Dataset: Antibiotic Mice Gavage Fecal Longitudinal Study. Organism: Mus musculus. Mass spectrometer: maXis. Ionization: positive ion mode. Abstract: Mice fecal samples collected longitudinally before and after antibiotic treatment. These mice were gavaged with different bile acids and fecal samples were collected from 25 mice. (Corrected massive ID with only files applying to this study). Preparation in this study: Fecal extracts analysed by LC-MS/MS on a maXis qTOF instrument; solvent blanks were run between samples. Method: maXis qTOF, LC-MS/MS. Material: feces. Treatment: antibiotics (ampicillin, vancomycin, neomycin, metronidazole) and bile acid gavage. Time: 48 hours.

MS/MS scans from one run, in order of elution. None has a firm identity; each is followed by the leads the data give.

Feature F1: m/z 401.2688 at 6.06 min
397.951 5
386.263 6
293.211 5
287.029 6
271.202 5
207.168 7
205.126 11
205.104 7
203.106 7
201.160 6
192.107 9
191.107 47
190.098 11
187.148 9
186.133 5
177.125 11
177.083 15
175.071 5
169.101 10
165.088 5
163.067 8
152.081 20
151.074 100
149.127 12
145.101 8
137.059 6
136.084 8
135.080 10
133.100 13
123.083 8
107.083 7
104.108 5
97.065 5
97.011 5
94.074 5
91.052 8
Tentative composition C25H37O4+.

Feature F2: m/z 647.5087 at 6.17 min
335.221 7 C20H31O4+
298.245 8
297.246 25
280.236 15
279.233 100 C18H31O2+
261.219 14 C18H29O+
243.211 8 C18H27+
237.180 3
223.169 4
209.158 3
199.025 7
197.156 4
173.120 5
133.103 3
123.116 4 C9H15+
121.103 4
109.103 4
Tentative composition C36H71O9+.

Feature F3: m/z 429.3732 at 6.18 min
193.158 3
187.147 3
175.076 3
173.131 5 C13H17+
173.099 4
166.095 18
165.091 100 C10H13O2+
151.112 4
137.095 14
135.078 5
121.102 6
81.071 3
Composition C29H49O2+; not identified further. This scan alone may not settle the call.

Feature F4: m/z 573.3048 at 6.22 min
315.282 4
314.276 22
313.273 100 C19H37O3+
261.040 5 C13H9O6+
239.239 4
173.020 6
155.010 29 C3H8O5P+
98.983 8 H4O4P+
Probably LPI 16:0, C25H49O12P, as [M+H]+.

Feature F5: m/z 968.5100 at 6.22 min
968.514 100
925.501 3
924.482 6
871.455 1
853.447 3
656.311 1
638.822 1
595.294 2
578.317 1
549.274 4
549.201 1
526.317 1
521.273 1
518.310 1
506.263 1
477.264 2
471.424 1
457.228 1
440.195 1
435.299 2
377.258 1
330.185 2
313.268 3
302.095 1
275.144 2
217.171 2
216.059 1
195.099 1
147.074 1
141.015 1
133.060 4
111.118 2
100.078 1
Neutral losses: HNCO to 925.501. By mass alone: 111.118 C8H15+.

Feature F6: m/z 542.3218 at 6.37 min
487.305 4
484.260 3
483.250 16 C23H41NaO7P+ loss of C3H9N
365.211 5
360.268 3
359.260 4
337.276 27 C24H35N+•
308.293 4
305.249 4
287.193 4
283.095 3
211.144 3
207.121 3
190.079 4
185.076 5
184.117 3
184.075 100 C12H10NO+
183.931 3
181.103 3
179.179 4
164.992 5 C2H7NaO5P+
164.085 4
163.151 3
161.131 4
146.982 49 C2H5NaO4P+
141.101 3
137.099 3
137.060 4 C8H9O2+
133.065 3
124.999 5
123.115 4
123.038 3
109.100 4
107.085 8 C8H11+
107.067 3
93.070 5 C7H9+
Tentative composition C26H50NNaO7P+. Class: Glycerophospholipids.

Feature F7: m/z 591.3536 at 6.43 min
507.423 4
476.298 4
459.278 4
365.221 4 C23H29N2O2+
363.204 38
357.225 4
343.232 4
336.220 27 C22H28N2O+•
335.210 100 C22H27N2O+
335.133 5 C15H19N4O5+
277.213 4 C13H29N2O4+
273.027 4
233.082 4
231.068 5
229.158 8 C16H21O+
223.127 10
222.129 71
221.125 4 C7H17N4O4+
211.145 4
205.087 4 C12H13O3+
203.161 4
190.055 4
189.152 4
188.145 41
182.164 4
177.074 4
167.174 4
158.081 4
157.015 4
131.060 4
130.082 4
130.065 4 C9H8N+
123.045 4
120.079 4
116.072 6
95.086 6 C7H11+
Tentative composition C34H47N4O5+.

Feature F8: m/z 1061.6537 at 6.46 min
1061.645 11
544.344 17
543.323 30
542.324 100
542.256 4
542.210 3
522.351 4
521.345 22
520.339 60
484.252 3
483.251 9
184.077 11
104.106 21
Tentative composition C52H100N2NaO14P2+. Much of the strong signal is not assigned to this ion.

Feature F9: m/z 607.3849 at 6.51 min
439.198 6 C22H31O9+
353.225 8
328.023 6
316.180 5
293.229 7
293.105 6
291.085 17 C15H15O6+
291.044 6
273.086 9
248.095 6
247.098 42
246.071 6
240.200 6
233.079 8
217.090 25
216.079 14 C13H12O3+•
211.202 6
205.124 5
200.137 6
191.106 8 C12H15O2+
184.077 9
183.177 5
177.089 6
176.084 14 C11H12O2+•
175.076 84 C11H11O2+
165.086 8
159.110 5
155.027 5
152.077 21
151.075 100 C9H11O2+
151.038 7
143.087 5
128.064 6
121.094 5
120.077 5
107.083 7
Tentative composition C34H55O9+. This scan alone may not settle the call.

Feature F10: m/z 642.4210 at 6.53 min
496.354 6
432.354 5
431.347 11
291.085 13 C15H15O6+
217.089 8
215.113 4
175.074 20 C11H11O2+
165.094 13
152.083 3
151.075 100 C9H11O2+
151.046 5
141.019 5 C6H5O4+
Likely formula C34H56O10 ([M+NH4]+, ion C34H60NO10+).

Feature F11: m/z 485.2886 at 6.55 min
483.327 5
372.165 4
315.267 5
314.275 20
313.272 100 C19H37O3+
259.247 4
257.247 4
257.057 4
251.164 4 C15H23O3+
239.235 9
239.174 5
234.135 4
199.157 4
199.110 4
189.171 4
188.158 4
184.075 4
177.166 4
173.021 10 C3H10O6P+
166.132 4
165.127 4
163.060 5 C6H11O5+
159.110 4
159.081 4
156.017 4
155.011 13
149.047 4
137.099 4
137.006 4
134.061 4
120.081 4
117.090 4
109.103 4
103.080 5
98.985 20 H4O4P+
97.098 7
Probably LPG 16:0, C22H45O9P, as [M+H]+.

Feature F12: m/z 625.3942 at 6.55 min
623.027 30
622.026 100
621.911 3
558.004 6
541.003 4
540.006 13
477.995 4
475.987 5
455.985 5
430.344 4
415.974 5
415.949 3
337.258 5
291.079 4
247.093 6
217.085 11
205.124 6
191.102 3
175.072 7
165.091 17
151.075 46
Likely formula C34H56O10 ([M+H]+, ion C34H57O10+). Much of the strong signal is not assigned to this ion.

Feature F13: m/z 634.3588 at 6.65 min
632.391 9
459.341 22
457.339 9
443.326 8
424.295 8
423.287 25 C28H39O3+
291.092 17
287.122 10
247.102 13
217.085 27 C13H13O3+
205.121 20
205.101 8 C16H13+
203.106 9 C13H15O2+
191.183 8
191.106 69 C12H15O2+
189.162 13
189.087 8
185.138 9
177.127 8 C12H17O+
177.095 9
175.077 15
167.070 15 C9H11O3+
165.091 28 C10H13O2+
159.111 8
151.075 100 C9H11O2+
149.133 8 C11H17+
145.101 17 C11H13+
135.120 14
133.098 9
131.087 14
123.119 9
122.026 8
121.107 11
109.100 9 C8H13+
109.067 11
85.029 9 C4H5O2+
Tentative composition C34H52NO10+.

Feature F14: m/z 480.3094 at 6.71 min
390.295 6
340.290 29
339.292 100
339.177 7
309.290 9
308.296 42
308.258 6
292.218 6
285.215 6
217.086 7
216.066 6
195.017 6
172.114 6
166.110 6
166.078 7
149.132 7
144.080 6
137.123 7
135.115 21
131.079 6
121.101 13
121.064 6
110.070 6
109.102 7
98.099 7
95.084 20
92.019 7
Composition C23H47NO7P+; not identified further. This scan alone may not settle the call.

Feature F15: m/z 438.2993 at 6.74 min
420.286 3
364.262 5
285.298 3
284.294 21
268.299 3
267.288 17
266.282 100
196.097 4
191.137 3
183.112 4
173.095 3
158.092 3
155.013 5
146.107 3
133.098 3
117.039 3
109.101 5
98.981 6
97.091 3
Composition C21H45NO6P+; not identified further. This scan alone may not settle the call.

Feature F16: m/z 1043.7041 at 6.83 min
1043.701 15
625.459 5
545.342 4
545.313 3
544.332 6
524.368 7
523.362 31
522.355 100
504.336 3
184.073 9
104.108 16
Composition C52H105N2O14P2+; not identified further. Much of the strong signal is not assigned to this ion.
